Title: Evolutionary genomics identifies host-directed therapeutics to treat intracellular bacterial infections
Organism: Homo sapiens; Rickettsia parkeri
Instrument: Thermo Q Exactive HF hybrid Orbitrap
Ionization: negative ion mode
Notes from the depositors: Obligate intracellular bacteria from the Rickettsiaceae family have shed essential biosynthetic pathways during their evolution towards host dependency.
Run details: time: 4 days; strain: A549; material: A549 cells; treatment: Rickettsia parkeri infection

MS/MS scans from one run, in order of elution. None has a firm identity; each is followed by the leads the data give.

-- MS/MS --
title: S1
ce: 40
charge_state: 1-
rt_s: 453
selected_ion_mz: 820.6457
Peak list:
78.958 → 23 = O3P-
82.099 → 11
213.845 → 12
255.232 → 100 = C16H31O2-
301.763 → 20
301.805 → 49
311.295 → 50 = C20H39O2-
628.522 → 14
760.623 → 67 = C43H87NO7P-
-> Best ion formula, uncertain: C45H91NO9P-. A better scan would help confirm this. (p = 0.74)

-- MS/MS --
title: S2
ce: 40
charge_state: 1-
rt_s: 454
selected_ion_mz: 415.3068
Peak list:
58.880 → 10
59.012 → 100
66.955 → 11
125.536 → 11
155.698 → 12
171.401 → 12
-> Best ion formula, uncertain: C23H43O6-. A better scan would help confirm this.

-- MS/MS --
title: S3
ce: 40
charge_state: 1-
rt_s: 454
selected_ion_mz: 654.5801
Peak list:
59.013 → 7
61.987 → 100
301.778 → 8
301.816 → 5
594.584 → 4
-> Likely inorganic or metal-containing ion. (p = 0.80)

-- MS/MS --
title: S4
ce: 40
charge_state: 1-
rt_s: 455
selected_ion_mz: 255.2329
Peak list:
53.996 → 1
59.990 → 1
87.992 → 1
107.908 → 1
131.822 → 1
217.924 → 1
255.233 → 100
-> Best ion formula, uncertain: C16H31O2-. A better scan would help confirm this.

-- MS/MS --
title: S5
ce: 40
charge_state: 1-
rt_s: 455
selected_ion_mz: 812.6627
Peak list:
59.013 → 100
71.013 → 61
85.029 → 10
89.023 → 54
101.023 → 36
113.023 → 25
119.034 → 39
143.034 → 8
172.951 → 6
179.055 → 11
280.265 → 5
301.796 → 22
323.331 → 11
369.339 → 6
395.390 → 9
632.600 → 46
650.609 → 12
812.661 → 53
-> Ion formula C47H90NO9-; adduct and structure open.

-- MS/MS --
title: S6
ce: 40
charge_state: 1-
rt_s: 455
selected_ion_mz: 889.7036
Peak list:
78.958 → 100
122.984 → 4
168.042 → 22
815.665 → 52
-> Ion formula C49H98N2O9P-; adduct and structure open.

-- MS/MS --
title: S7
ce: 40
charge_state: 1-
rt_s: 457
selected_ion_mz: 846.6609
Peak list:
78.958 → 24
168.043 → 3
253.218 → 6 = C16H29O2-
281.249 → 42 = C18H33O2-
301.787 → 7
309.281 → 9
337.264 → 6
337.311 → 100 = C22H41O2-
466.329 → 7 = C23H49NO6P-
786.640 → 66
-> A weak lead: PC O-38:1, C46H92NO7P, [M+HCOO]-. (p = 0.56)

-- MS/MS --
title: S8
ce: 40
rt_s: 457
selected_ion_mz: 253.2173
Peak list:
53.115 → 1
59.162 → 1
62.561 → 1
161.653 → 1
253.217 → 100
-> Best ion formula, uncertain: C16H29O2-. A better scan would help confirm this.

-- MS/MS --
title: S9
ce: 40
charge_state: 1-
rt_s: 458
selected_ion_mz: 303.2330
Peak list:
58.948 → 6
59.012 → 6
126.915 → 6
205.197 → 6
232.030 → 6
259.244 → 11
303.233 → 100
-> Best ion formula, uncertain: C20H31O2-. Possibly formed in the source.

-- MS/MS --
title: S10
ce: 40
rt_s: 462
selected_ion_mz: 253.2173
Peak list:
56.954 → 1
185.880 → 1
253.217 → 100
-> Best ion formula, uncertain: C16H29O2-. A better scan would help confirm this.

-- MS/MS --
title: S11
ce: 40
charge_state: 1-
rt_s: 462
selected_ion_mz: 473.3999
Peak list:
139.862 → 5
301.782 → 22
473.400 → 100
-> Best ion formula, uncertain: C31H53O3-. A better scan would help confirm this.

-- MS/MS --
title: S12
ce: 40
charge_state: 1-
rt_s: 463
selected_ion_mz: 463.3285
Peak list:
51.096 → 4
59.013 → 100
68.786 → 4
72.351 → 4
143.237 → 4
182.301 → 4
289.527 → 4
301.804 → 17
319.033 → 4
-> Best ion formula, uncertain: C24H47O8-.

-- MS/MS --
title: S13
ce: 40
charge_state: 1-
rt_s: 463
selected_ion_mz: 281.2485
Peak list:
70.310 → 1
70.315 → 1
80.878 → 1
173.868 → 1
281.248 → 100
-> Best ion formula, uncertain: C18H33O2-. A better scan would help confirm this.

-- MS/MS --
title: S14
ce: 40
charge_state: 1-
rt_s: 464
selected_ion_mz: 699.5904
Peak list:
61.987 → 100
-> Likely inorganic or metal-containing ion. A better scan would help confirm this. (p = 0.78)

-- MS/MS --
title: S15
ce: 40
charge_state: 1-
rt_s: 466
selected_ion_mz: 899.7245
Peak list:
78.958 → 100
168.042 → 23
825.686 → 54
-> Ion formula C51H100N2O8P-; adduct and structure open.
